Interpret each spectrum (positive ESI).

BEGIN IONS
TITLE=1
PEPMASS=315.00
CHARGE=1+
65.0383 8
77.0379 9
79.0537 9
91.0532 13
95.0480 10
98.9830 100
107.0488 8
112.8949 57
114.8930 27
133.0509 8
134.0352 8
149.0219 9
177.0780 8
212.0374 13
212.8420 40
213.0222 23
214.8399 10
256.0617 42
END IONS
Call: Likely inorganic or metal-containing ion. A better scan would help confirm this. (p = 0.78). Eluted at 50 s.

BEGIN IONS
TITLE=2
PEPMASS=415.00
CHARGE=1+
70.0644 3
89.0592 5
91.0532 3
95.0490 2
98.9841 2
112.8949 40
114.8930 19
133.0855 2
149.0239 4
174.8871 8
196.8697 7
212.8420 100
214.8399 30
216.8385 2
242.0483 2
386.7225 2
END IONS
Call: Likely inorganic or metal-containing ion. A better scan would help confirm this. (p = 0.78). Eluted at 50 s.

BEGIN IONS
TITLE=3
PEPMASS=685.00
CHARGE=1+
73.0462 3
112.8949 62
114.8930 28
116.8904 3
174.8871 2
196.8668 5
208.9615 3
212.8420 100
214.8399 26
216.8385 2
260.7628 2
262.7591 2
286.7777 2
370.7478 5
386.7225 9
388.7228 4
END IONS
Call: Likely inorganic or metal-containing ion. (p = 0.80). Eluted at 50 s.

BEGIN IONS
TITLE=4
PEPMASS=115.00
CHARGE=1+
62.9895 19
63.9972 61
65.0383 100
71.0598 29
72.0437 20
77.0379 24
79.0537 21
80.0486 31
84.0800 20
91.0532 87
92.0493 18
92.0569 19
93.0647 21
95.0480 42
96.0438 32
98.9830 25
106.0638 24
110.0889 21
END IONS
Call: Likely inorganic or metal-containing ion. A better scan would help confirm this. (p = 0.78). Eluted at 50 s.

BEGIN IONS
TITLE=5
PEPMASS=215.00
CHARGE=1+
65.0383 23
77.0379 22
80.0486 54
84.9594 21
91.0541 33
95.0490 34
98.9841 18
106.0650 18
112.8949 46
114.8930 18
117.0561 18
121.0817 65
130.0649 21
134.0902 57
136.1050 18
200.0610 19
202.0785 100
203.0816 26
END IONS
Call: Likely inorganic or metal-containing ion. A better scan would help confirm this. (p = 0.78). Eluted at 50 s.

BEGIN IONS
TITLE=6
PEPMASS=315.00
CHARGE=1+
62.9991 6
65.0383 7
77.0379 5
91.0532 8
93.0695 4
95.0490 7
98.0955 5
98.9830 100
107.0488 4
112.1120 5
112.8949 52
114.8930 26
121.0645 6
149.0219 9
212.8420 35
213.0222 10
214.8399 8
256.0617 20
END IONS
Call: Likely inorganic or metal-containing ion. A better scan would help confirm this. (p = 0.78). Eluted at 50 s.

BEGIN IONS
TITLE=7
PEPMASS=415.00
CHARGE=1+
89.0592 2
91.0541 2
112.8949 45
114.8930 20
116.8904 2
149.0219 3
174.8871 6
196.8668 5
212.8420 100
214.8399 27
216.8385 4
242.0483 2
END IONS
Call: Likely inorganic or metal-containing ion. (p = 0.80). Eluted at 50 s.

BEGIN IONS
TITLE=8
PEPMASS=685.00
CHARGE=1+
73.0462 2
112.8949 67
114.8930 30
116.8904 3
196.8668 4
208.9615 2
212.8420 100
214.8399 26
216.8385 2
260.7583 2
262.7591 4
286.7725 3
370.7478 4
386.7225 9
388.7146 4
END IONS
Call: Likely inorganic or metal-containing ion. (p = 0.80). Eluted at 50 s.

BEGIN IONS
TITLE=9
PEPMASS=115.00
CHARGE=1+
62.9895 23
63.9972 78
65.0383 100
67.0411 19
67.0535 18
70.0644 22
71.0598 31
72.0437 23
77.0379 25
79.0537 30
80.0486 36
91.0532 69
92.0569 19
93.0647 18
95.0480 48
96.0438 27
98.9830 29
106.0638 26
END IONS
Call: Likely inorganic or metal-containing ion. A better scan would help confirm this. (p = 0.78). Eluted at 51 s.

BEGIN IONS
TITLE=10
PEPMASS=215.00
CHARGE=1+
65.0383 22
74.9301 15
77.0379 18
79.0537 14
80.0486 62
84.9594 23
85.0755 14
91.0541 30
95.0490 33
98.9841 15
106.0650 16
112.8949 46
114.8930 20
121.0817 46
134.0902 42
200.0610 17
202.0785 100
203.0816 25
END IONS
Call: Likely inorganic or metal-containing ion. A better scan would help confirm this. (p = 0.78). Eluted at 51 s.

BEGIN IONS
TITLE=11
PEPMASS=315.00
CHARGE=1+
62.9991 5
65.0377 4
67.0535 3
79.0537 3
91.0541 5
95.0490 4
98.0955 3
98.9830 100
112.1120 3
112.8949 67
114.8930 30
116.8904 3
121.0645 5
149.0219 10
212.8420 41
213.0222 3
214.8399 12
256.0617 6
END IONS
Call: Likely inorganic or metal-containing ion. (p = 0.80). Eluted at 51 s.

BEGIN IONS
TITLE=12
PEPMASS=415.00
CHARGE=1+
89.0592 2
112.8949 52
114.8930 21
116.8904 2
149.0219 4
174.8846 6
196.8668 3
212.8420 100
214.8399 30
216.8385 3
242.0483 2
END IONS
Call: Likely inorganic or metal-containing ion. (p = 0.80). Eluted at 51 s.

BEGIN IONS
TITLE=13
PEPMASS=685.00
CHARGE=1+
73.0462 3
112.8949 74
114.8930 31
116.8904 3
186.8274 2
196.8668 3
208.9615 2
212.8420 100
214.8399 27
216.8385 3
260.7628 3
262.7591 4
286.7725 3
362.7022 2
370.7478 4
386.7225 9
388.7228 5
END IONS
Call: Likely inorganic or metal-containing ion. (p = 0.80). Eluted at 51 s.

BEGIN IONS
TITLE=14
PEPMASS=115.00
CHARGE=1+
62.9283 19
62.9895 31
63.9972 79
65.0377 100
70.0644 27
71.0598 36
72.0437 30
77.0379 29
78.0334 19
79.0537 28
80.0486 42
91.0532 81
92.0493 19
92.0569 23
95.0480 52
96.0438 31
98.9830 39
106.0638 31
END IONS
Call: Likely inorganic or metal-containing ion. A better scan would help confirm this. (p = 0.78). Eluted at 51 s.

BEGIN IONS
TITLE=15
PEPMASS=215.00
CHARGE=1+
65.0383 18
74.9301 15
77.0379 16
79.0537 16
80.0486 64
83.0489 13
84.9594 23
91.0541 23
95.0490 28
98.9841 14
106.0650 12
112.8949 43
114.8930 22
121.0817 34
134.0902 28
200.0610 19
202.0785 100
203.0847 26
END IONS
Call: Likely inorganic or metal-containing ion. A better scan would help confirm this. (p = 0.78). Eluted at 51 s.

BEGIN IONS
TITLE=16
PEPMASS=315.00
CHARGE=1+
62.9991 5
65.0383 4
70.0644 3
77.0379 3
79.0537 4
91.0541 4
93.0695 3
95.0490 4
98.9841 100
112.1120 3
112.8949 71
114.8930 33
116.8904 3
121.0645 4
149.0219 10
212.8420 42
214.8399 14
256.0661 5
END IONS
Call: Likely inorganic or metal-containing ion. (p = 0.80). Eluted at 51 s.

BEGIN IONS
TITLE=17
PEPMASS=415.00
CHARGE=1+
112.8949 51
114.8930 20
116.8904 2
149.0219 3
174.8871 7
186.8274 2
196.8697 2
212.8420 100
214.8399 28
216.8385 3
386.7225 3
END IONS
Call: Likely inorganic or metal-containing ion. (p = 0.80). Eluted at 51 s.

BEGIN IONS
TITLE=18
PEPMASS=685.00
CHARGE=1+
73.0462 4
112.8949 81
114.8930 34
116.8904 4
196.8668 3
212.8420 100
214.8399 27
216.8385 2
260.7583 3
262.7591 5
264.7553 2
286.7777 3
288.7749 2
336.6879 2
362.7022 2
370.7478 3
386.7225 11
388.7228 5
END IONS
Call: Likely inorganic or metal-containing ion. (p = 0.80). Eluted at 51 s.

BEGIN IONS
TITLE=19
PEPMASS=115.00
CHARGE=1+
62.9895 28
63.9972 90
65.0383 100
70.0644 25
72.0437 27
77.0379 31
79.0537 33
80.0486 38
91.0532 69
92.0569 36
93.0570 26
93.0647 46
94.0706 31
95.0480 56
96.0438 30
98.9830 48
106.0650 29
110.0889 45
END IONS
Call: Likely inorganic or metal-containing ion. A better scan would help confirm this. (p = 0.78). Eluted at 52 s.

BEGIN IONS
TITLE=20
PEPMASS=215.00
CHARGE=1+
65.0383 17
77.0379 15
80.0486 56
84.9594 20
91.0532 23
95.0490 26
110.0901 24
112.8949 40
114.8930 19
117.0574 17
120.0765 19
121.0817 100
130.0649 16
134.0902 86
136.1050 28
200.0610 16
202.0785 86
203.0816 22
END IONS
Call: Likely inorganic or metal-containing ion. A better scan would help confirm this. (p = 0.78). Eluted at 52 s.

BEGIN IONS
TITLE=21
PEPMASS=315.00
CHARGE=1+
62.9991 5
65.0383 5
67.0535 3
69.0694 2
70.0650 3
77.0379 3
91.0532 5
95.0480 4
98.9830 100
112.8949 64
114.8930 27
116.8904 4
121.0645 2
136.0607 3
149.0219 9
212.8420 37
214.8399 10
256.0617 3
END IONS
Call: Likely inorganic or metal-containing ion. (p = 0.80). Eluted at 52 s.

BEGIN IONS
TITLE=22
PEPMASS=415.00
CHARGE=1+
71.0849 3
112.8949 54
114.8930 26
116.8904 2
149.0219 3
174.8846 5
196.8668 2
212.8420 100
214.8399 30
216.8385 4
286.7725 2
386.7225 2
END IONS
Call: Likely inorganic or metal-containing ion. (p = 0.80). Eluted at 52 s.

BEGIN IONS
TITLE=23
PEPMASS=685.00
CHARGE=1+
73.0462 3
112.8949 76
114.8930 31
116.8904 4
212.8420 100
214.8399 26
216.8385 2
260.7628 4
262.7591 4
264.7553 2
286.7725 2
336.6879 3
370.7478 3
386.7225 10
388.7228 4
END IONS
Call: Likely inorganic or metal-containing ion. (p = 0.80). Eluted at 52 s.

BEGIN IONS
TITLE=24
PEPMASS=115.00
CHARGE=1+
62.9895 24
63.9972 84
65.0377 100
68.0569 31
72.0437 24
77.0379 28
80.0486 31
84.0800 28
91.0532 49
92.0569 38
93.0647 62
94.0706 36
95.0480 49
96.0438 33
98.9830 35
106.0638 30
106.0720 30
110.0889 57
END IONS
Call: Likely inorganic or metal-containing ion. A better scan would help confirm this. (p = 0.78). Eluted at 52 s.

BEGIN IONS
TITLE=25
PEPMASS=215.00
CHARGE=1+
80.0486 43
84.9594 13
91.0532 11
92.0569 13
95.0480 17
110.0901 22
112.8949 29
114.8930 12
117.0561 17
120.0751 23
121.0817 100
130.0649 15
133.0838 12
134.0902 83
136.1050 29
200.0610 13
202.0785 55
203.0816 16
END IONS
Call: Likely inorganic or metal-containing ion. A better scan would help confirm this. (p = 0.78). Eluted at 52 s.

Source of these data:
Study organism: Water
Sample: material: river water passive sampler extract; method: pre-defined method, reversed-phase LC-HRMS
Tags: Network
